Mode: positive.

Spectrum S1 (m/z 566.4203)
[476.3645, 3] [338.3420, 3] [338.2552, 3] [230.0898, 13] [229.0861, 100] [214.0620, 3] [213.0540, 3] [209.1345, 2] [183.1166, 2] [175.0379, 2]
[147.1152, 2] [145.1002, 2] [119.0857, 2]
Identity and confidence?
Ion formula probably C36H56NO4+. Confidence 0.80. RT 677 s.
Peak formulas, by exact mass: 229.0861 C14H13O3+

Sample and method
Organism or sample type: Citrus sinensis
Acquired on: maXis 4G
Preparation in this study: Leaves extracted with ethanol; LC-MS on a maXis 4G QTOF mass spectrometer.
This injection: method: maXis 4G LC-MS; extract: ethanol; material: leaf
Dataset: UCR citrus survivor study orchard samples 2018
